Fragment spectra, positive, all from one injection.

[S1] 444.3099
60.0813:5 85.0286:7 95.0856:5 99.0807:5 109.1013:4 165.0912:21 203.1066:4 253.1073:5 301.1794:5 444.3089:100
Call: By mass alone: 109.1013 C8H13+, 99.0807 C6H11O+, 95.0856 C7H11+, 85.0286 C4H5O2+, 60.0813 C3H10N+. Commonly read as 85.0286 (the acylcarnitine marker), though other structures fit. Formula candidates: C27H42NO4+ 0.41. Retention 3.3 min.

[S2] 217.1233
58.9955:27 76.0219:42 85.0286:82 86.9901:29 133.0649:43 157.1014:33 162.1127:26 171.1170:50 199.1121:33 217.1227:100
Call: Tentative composition C14H17O2+. Estimated probability 0.53. Retention 2.4 min.
Fragment ions: 85.0286: C4H5O2+; 133.0649: C9H9O+ (loss of C5H8O); 157.1014: C12H13+ (loss of C2H4O2); 171.1170: C13H15+ (loss of CH2O2); 199.1121: C14H15O+ (loss of H2O); 217.1227: precursor

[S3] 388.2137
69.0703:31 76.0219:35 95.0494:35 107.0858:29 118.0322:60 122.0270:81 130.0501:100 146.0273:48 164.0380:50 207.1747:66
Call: Likely formula C19H33NO5S ([M+H]+, ion C19H34NO5S+). Class: Carboxylic acids and derivatives. Estimated probability 0.90. Retention 5.0 min.
Chance of each structure for C19H33NO5S [M+H]+: 0.09 CCCCCCCCCC=CC(CC(=O)O)SCC(NC(C)=O)C(=O)O (in silico); 0.03 CCCCCCCCCC1CC(SCC(NC(C)=O)C(=O)O)CC(=O)O1 (in silico); 0.88 other
Fragment ions: 69.0703: C5H9+; 76.0219: C2H6NS+; 95.0494: C6H7O+; 107.0858: C8H11+; 118.0322: C4H8NOS+; 122.0270: C3H8NO2S+; 130.0501: C5H8NO3+; 146.0273: C5H8NO2S+; 164.0380: C5H10NO3S+; 207.1747: C14H23O+

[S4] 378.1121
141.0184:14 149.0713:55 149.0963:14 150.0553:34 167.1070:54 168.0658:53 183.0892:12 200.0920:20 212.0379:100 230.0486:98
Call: Likely formula C17H19N3O5S ([M+H]+, ion C17H20N3O5S+). Estimated probability 0.80. Retention 2.2 min.
Fragment ions: 141.0184: C6H5O4+; 149.0713: C8H9N2O+; 149.0963: C10H13O+; 150.0553: C8H8NO2+; 167.1070: C10H15O2+; 168.0658: C8H10NO3+; 183.0892: C9H13NO3+•; 200.0920: C9H14NO4+; 212.0379: C9H10NO3S+; 230.0486: C9H12NO4S+

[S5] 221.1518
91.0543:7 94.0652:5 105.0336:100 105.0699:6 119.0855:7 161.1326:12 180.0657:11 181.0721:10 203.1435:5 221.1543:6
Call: Tentative composition C12H22NaO2+. This ion alone may not settle the call. Retention 4.5 min.

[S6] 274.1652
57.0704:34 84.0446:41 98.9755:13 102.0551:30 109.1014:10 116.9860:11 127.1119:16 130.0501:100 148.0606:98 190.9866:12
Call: Likely Glu-C8:0, CCCCCCCC(=O)NC(CCC(=O)O)C(=O)O (C13H23NO5, [M+H]+). Class: Carboxylic acids and derivatives. Estimated probability 0.77. Retention 3.4 min.
Chance of each structure for C13H23NO5 [M+H]+: 0.77 Glu-C8:0, CCCCCCCC(=O)NC(CCC(=O)O)C(=O)O; 0.23 other
Fragment ions: 57.0704: C4H9+ (*CCCC); 84.0446: C4H6NO+; 102.0551: C4H8NO2+; 109.1014: C8H13+; 127.1119: C8H15O+ (*C(=O)CCCCCCC); 130.0501: C5H8NO3+; 148.0606: C5H10NO4+ (*NC(CCC(=O)O)C(=O)O)

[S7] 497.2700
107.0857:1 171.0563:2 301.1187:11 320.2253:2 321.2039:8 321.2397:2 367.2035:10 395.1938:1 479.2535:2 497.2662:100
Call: Neutral losses: C6H8O6 to 321.2397. By mass alone: 107.0857 C8H11+. Retention 4.5 min.

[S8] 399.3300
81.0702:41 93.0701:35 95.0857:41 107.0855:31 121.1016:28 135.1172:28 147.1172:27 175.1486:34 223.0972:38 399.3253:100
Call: By mass alone: 147.1172 C11H15+, 135.1172 C10H15+, 121.1016 C9H13+, 107.0855 C8H11+, 95.0857 C7H11+, 93.0701 C7H9+, 81.0702 C6H9+. Retention 4.6 min.

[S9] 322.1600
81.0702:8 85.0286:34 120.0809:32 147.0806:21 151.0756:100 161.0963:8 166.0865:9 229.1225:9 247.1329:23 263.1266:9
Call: By mass alone: 120.0809 C8H10N+, 85.0286 C4H5O2+, 81.0702 C6H9+. Commonly read as 120.0809 (phenylalanine immonium), though other structures fit. Retention 3.2 min.

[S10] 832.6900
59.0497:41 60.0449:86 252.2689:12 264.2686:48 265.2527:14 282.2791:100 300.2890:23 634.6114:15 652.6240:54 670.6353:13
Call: Probably HexCer 41:0;O4, C47H93NO10, as [M+H]+. Estimated probability 0.90. Retention 7.6 min.
Fragment ions: 59.0497: C3H7O+; 60.0449: C2H6NO+; 252.2689: C17H34N+; 264.2686: C18H34N+; 265.2527: C18H33O+; 282.2791: C18H36NO+; 300.2890: C18H38NO2+; 634.6114: C41H80NO3+; 652.6240: C41H82NO4+; 670.6353: C41H84NO5+

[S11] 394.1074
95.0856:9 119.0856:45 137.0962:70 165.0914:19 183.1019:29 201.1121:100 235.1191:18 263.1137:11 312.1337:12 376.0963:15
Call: Neutral losses: H2O to 376.0963. Formula candidates: C17H20N3O6S+ 0.87. If right, neutral C17H19N3O6S, [M+H]+. Under C17H20N3O6S+: fragments: 376.0963 C17H18N3O5S+, 312.1337 C17H18N3O3+, 183.1019 C10H15O3+, 165.0914 C10H13O2+, 137.0962 C9H13O+, 119.0856 C9H11+, 95.0856 C7H11+. Retention 2.4 min.

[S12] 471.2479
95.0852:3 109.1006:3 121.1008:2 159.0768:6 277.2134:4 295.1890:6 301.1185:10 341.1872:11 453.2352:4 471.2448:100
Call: By mass alone: 159.0768 C6H11N2O3+, 121.1008 C9H13+, 109.1006 C8H13+, 95.0852 C7H11+. Formula candidates: C24H36N2NaO6+ 0.22. Retention 4.2 min.

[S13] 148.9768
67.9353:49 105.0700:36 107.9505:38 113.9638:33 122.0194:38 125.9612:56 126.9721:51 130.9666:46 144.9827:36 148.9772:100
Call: Likely inorganic or metal-containing ion. Estimated probability 0.80. Retention 8.0 min.

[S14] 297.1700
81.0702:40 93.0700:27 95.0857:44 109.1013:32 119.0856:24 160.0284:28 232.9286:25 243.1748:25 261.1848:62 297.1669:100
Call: By mass alone: 119.0856 C9H11+, 109.1013 C8H13+, 95.0857 C7H11+, 93.0700 C7H9+, 81.0702 C6H9+. Retention 4.1 min.

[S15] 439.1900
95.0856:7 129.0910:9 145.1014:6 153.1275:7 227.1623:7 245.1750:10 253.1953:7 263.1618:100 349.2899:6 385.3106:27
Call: By mass alone: 145.1014 C11H13+, 95.0856 C7H11+. Retention 3.8 min.

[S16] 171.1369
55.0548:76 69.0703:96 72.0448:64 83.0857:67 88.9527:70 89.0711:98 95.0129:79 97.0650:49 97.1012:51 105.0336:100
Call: Composition C10H19O2+; not identified further. Retention 4.5 min.

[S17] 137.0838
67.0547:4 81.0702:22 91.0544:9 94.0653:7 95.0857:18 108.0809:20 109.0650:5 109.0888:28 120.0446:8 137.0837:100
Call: Neutral losses: CO to 109.0888. By mass alone: 109.0650 C7H9O+, 108.0809 C7H10N+, 95.0857 C7H11+, 94.0653 C6H8N+, 91.0544 C7H7+, 81.0702 C6H9+, 67.0547 C5H7+. Commonly read as 91.0544 (benzyl or tropylium), though other structures fit. Retention 2.4 min.

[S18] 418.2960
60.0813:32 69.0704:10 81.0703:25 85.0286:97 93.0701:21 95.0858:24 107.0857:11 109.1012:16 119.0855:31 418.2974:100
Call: Tentatively the lipid CAR 18:5 (C25H39NO4, [M+H]+). Estimated probability 0.67. Retention 4.9 min.
Fragment ions: 60.0813: C3H10N+; 69.0704: C5H9+; 81.0703: C6H9+; 85.0286: C4H5O2+; 93.0701: C7H9+; 95.0858: C7H11+; 107.0857: C8H11+; 109.1012: C8H13+; 119.0855: C9H11+; 418.2974: precursor

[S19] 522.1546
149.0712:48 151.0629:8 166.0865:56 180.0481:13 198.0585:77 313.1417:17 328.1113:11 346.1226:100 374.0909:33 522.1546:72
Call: Tentative composition C23H28N3O9S+. Estimated probability 0.70. Retention 2.2 min.
Fragment ions: 149.0712: C8H9N2O+; 166.0865: C9H12NO2+; 180.0481: C9H10NOS+; 198.0585: C9H12NO2S+; 328.1113: C17H18N3O2S+; 346.1226: C17H20N3O3S+; 374.0909: C15H20NO8S+; 522.1546: precursor

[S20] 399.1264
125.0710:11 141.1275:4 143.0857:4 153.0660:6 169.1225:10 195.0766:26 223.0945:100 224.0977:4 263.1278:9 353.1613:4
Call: Tentative composition C16H24NaO10+. A better scan would help confirm this. Estimated probability 0.84. Retention 2.5 min.
Fragment ions: 169.1225: C10H17O2+; 223.0945: C10H16NaO4+; 263.1278: C15H19O4+

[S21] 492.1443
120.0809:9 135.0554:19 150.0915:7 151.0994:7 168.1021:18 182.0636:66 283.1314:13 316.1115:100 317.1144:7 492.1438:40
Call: Tentative composition C22H26N3O8S+. Estimated probability 0.70. Retention 1.9 min.
Chance of each structure for C22H25N3O8S [M+H]+: 0.17 COc1c(C)cnc(CSc2nc3ccc(OC4OC(C(=O)O)C(O)C(O)C4O)cc3[nH]2)c1C (in silico); 0.83 other
Fragment ions: 120.0809: C8H10N+; 135.0554: C7H7N2O+; 150.0915: C9H12NO+; 168.1021: C9H14NO2+; 182.0636: C9H12NOS+; 316.1115: C16H18N3O2S+; 492.1438: precursor

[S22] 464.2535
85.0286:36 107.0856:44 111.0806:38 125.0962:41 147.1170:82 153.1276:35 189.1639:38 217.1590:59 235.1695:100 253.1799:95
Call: Tentative composition C27H34N3O4+. A better scan would help confirm this. Estimated probability 0.68. Retention 3.0 min.
Fragment ions: 85.0286: C4H5O2+; 107.0856: C8H11+; 111.0806: C7H11O+; 125.0962: C8H13O+; 147.1170: C11H15+; 153.1276: C10H17O+; 189.1639: C14H21+; 217.1590: C15H21O+; 235.1695: C15H23O2+; 253.1799: C15H25O3+

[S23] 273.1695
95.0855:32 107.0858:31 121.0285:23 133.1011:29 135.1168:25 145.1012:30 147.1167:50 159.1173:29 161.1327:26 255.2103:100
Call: Tentative composition C14H25O5+. Estimated probability 0.69. Retention 9.0 min.
Fragment ions: 95.0855: C7H11+; 107.0858: C8H11+; 121.0285: C7H5O2+; 133.1011: C10H13+; 135.1168: C10H15+; 145.1012: C11H13+; 147.1167: C11H15+; 159.1173: C12H15+; 161.1327: C12H17+

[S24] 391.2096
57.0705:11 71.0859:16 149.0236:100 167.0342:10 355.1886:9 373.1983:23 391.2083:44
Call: Likely formula C20H32O6 ([M+Na]+, ion C20H32NaO6+). A better scan would help confirm this. Estimated probability 0.90. Retention 4.1 min.
Fragment ions: 57.0705: C4H9+; 71.0859: C5H11+; 149.0236: C8H5O3+; 167.0342: C8H7O4+; 373.1983: C20H30NaO5+ (loss of H2O); 391.2083: precursor

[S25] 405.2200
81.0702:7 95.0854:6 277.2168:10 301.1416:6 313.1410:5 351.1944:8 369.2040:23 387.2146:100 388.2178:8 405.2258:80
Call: By mass alone: 95.0854 C7H11+, 81.0702 C6H9+. Retention 4.1 min.

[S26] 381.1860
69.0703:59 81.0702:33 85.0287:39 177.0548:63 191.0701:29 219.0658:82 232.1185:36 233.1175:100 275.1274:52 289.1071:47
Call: By mass alone: 85.0287 C4H5O2+, 81.0702 C6H9+, 69.0703 C5H9+. Retention 4.1 min.

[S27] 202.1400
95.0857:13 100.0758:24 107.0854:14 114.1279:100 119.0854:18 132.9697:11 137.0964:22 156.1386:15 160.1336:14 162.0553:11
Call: Unknown. Retention 5.2 min.

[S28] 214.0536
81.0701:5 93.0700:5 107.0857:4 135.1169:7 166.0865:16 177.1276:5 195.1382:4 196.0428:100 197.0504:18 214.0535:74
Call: Likely formula C9H11NO3S ([M+H]+, ion C9H12NO3S+). Estimated probability 0.89. Retention 2.4 min.
Chance of each structure for C9H11NO3S [M+H]+: 0.19 COc1cc2c(cc1OC)S(=O)CN2 (in silico); 0.81 other
Fragment ions: 81.0701: C6H9+; 93.0700: C7H9+; 166.0865: C9H12NO2+ (loss of OS); 196.0428: C9H10NO2S+ (loss of H2O); 197.0504: C9H11NO2S+•; 214.0535: precursor

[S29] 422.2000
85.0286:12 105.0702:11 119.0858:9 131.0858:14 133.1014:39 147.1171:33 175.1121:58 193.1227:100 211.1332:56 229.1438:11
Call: Tentative composition C18H32NO10+. Estimated probability 0.59. Retention 2.1 min.
Fragment ions: 85.0286: C4H5O2+; 105.0702: C8H9+; 119.0858: C9H11+; 131.0858: C10H11+; 133.1014: C10H13+; 147.1171: C11H15+; 175.1121: C12H15O+; 193.1227: C12H17O2+; 211.1332: C12H19O3+; 229.1438: C12H21O4+

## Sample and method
Sample origin: Homo sapiens
Mass spectrometer: Q Exactive
Clinical group: healthy
Material: urine
Extract: methanol
Method: C18 positive ESI, Q Exactive
Dataset: Amerindians UrbanizationGradient
Repository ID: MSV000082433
